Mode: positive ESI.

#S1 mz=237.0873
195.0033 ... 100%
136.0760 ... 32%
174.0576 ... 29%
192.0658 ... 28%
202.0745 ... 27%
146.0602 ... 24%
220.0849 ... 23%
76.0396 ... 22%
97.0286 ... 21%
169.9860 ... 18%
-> Ion formula probably C11H13N2O4+. It comes off at 40 s.

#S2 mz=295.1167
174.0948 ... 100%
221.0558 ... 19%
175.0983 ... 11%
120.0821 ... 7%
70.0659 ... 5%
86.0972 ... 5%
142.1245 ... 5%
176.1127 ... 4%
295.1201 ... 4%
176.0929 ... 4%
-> Small ions: 120.0821 C8H10N+, 70.0659 C4H8N+. It comes off at 122 s.

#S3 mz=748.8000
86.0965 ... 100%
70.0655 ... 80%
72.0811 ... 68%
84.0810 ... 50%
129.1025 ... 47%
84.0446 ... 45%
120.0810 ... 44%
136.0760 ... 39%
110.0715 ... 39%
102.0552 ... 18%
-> Small ions: 120.0810 C8H10N+, 102.0552 C4H8NO2+, 86.0965 C5H12N+, 84.0810 C5H10N+, 84.0446 C4H6NO+, 72.0811 C4H10N+, 70.0655 C4H8N+. Possible markers: 120.0810 (phenylalanine immonium), 86.0965 (leucine or isoleucine immonium), 84.0810 (lysine or pipecolate immonium). It comes off at 221 s.

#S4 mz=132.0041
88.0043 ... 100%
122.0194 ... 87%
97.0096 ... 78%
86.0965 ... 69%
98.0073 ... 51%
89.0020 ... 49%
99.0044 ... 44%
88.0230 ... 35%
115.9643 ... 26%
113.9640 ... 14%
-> Not annotated. It comes off at 225 s.

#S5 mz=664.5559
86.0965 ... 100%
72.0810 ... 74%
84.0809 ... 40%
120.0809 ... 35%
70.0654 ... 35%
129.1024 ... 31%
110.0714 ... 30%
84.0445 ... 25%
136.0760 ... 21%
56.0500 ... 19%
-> Small ions: 120.0809 C8H10N+, 86.0965 C5H12N+, 84.0809 C5H10N+, 84.0445 C4H6NO+, 72.0810 C4H10N+, 70.0654 C4H8N+, 56.0500 C3H6N+. Possible markers: 120.0809 (phenylalanine immonium), 86.0965 (leucine or isoleucine immonium), 84.0809 (lysine or pipecolate immonium). It comes off at 235 s.

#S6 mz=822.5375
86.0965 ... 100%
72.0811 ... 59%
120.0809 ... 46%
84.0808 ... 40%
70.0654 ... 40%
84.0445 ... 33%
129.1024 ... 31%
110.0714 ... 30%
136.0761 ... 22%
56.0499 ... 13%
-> Small ions: 120.0809 C8H10N+, 86.0965 C5H12N+, 84.0808 C5H10N+, 84.0445 C4H6NO+, 72.0811 C4H10N+, 70.0654 C4H8N+, 56.0499 C3H6N+. Possible markers: 120.0809 (phenylalanine immonium), 86.0965 (leucine or isoleucine immonium), 84.0808 (lysine or pipecolate immonium). It comes off at 243 s.

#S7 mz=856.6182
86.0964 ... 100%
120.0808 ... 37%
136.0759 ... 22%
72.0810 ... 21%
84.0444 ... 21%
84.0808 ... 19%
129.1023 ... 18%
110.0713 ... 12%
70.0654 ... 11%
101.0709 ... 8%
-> Small ions: 120.0808 C8H10N+, 101.0709 C4H9N2O+, 86.0964 C5H12N+, 84.0808 C5H10N+, 84.0444 C4H6NO+, 72.0810 C4H10N+, 70.0654 C4H8N+. Possible markers: 120.0808 (phenylalanine immonium), 86.0964 (leucine or isoleucine immonium), 84.0808 (lysine or pipecolate immonium). It comes off at 252 s.

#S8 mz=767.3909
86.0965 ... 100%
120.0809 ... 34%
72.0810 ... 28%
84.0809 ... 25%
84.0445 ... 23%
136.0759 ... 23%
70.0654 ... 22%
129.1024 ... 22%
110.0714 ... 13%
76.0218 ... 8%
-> Small ions: 120.0809 C8H10N+, 86.0965 C5H12N+, 84.0809 C5H10N+, 84.0445 C4H6NO+, 72.0810 C4H10N+, 70.0654 C4H8N+. Possible markers: 120.0809 (phenylalanine immonium), 86.0965 (leucine or isoleucine immonium), 84.0809 (lysine or pipecolate immonium). It comes off at 258 s.

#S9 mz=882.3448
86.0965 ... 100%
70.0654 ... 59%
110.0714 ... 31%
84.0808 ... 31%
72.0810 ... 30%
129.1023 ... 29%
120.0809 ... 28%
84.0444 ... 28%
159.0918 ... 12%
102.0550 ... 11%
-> Small ions: 120.0809 C8H10N+, 102.0550 C4H8NO2+, 86.0965 C5H12N+, 84.0808 C5H10N+, 84.0444 C4H6NO+, 72.0810 C4H10N+, 70.0654 C4H8N+. Possible markers: 120.0809 (phenylalanine immonium), 86.0965 (leucine or isoleucine immonium), 84.0808 (lysine or pipecolate immonium). It comes off at 262 s.

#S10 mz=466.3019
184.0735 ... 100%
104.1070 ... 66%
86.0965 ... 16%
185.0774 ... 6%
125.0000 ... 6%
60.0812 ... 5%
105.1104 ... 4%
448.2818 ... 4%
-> Small ions: 104.1070 C5H14NO+, 86.0965 C5H12N+, 60.0812 C3H10N+. Possible markers: 104.1070 (choline). It comes off at 277 s.

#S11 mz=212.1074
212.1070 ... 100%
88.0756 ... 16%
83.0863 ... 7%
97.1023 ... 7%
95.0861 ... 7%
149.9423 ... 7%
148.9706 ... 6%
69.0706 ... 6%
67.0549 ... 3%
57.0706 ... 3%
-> Formula candidates: C14H14NO+ 0.79. If C14H14NO+: fragments: 69.0706 C5H9+, 67.0549 C5H7+, 57.0706 C4H9+. It comes off at 289 s.

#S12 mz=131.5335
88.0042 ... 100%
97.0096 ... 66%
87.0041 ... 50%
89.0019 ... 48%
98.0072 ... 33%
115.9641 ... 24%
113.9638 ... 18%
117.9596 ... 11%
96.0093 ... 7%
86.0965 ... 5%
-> Not annotated. It comes off at 308 s.

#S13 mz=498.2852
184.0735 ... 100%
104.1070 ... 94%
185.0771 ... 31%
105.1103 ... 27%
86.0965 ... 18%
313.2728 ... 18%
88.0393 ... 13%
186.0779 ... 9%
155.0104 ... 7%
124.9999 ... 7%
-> Small ions: 104.1070 C5H14NO+, 88.0393 C3H6NO2+, 86.0965 C5H12N+. Possible markers: 104.1070 (choline). It comes off at 315 s.

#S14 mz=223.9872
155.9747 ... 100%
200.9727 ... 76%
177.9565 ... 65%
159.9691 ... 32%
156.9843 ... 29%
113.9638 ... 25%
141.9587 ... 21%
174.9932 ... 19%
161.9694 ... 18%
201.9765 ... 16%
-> Reads as inorganic or metal-containing ion. It comes off at 331 s.

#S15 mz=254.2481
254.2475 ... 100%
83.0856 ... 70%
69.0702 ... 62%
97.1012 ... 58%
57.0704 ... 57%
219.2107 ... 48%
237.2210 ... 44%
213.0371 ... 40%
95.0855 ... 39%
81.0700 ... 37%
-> Ion C16H32NO+, likely [M+H]+ of C16H31NO; structure open. Class: Fatty Acyls. It comes off at 331 s.
Peak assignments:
  m/z 57.0704 C4H9+ (C12H23NO lost)
  m/z 69.0702 C5H9+ (C11H23NO lost)
  m/z 81.0700 C6H9+ (C10H23NO lost)
  m/z 83.0856 C6H11+ (C10H21NO lost)
  m/z 95.0855 C7H11+ (C9H21NO lost)
  m/z 97.1012 C7H13+ (C9H19NO lost)
  m/z 219.2107 C16H27+ (H2O + NH3 lost)
  m/z 237.2210 C16H29O+ (NH3 lost)
  m/z 254.2475 C16H32NO+ precursor

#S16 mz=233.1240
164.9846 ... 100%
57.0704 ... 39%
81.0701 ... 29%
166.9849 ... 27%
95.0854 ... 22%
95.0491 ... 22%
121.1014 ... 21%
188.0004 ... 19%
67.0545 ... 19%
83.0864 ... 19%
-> Small ions: 95.0854 C7H11+. It comes off at 334 s.

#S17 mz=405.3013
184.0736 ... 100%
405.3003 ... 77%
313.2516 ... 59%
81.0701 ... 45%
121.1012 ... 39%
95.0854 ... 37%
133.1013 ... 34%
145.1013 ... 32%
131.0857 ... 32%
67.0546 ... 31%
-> Small ions: 145.1013 C11H13+, 133.1013 C10H13+, 131.0857 C10H11+, 121.1012 C9H13+, 95.0854 C7H11+, 81.0701 C6H9+, 67.0546 C5H7+. Formula candidates: C26H37N4+ 0.11. It comes off at 338 s.

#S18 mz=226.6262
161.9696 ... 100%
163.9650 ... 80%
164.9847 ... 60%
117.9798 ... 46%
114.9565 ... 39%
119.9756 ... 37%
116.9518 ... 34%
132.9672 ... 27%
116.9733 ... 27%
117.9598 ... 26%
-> Unassigned. It comes off at 345 s.

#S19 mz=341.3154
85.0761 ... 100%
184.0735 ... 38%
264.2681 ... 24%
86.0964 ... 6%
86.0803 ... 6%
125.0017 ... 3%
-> Small ions: 86.0964 C5H12N+, 85.0761 C4H9N2+. It comes off at 351 s.

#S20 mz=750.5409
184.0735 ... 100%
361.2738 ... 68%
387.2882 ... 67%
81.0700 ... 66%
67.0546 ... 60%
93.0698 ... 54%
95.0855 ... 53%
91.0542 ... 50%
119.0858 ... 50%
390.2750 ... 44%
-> Ion formula probably C43H77NO7P+. It comes off at 369 s.
Peak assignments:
  m/z 67.0546 C5H7+
  m/z 81.0700 C6H9+
  m/z 91.0542 C7H7+
  m/z 93.0698 C7H9+
  m/z 95.0855 C7H11+
  m/z 119.0858 C9H11+
  m/z 184.0735 C5H15NO4P+
  m/z 361.2738 C23H37O3+
  m/z 387.2882 C25H39O3+
  m/z 390.2750 C20H41NO4P+

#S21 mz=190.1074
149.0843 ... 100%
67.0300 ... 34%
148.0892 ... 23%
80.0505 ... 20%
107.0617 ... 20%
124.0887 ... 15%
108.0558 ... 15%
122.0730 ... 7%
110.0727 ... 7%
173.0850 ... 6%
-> Ion formula probably C9H12N5+. This ion alone may not settle the call. Much of the strong signal is not assigned to this ion. It comes off at 375 s.

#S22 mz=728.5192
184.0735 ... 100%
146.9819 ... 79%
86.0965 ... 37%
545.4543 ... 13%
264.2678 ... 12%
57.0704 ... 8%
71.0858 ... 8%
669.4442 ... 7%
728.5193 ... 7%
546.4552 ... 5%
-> Ion formula probably C38H76NNaO8P+. Class: Glycerophospholipids. It comes off at 438 s.
Peak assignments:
  m/z 57.0704 C4H9+
  m/z 71.0858 C5H11+
  m/z 86.0965 C5H12N+
  m/z 146.9819 C2H5NaO4P+
  m/z 669.4442 C35H67NaO8P+ (C3H9N lost)
  m/z 728.5193 C38H76NNaO8P+ precursor

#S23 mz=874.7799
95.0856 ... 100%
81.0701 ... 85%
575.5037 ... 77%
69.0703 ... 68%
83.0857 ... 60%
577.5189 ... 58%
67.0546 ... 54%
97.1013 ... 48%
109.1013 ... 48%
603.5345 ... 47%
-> Ion formula probably C55H104NO6+. It comes off at 450 s.
Peak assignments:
  m/z 67.0546 C5H7+
  m/z 69.0703 C5H9+
  m/z 81.0701 C6H9+
  m/z 83.0857 C6H11+
  m/z 95.0856 C7H11+
  m/z 97.1013 C7H13+
  m/z 109.1013 C8H13+
  m/z 575.5037 C37H67O4+
  m/z 577.5189 C37H69O4+
  m/z 603.5345 C39H71O4+

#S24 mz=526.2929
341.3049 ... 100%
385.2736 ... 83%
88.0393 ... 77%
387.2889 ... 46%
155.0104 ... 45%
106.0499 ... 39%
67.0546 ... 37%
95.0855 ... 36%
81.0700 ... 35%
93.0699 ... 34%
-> The ion is C27H45NO7P+. Class: Glycerophospholipids. A better scan would help confirm this. It comes off at 467 s.
Peak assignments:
  m/z 67.0546 C5H7+
  m/z 81.0700 C6H9+
  m/z 88.0393 C3H6NO2+
  m/z 93.0699 C7H9+
  m/z 95.0855 C7H11+
  m/z 106.0499 C3H8NO3+
  m/z 155.0104 C3H8O5P+
  m/z 341.3049 C21H41O3+ (C6H4NO4P lost)
  m/z 385.2736 C25H37O3+ (C2H8NO4P lost)
  m/z 387.2889 C25H39O3+ (C2H6NO4P lost)

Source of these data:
Organism: Mus musculus
Acquired on: Q-Exactive
Preparation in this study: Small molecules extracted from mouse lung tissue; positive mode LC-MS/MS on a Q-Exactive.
Medium: high-fat diet
Method: positive mode LC-MS/MS, Q-Exactive
Genotype: LDLR knockout
Material: lung tissue
Project: Mouse Lung Tissue Extract
Accession: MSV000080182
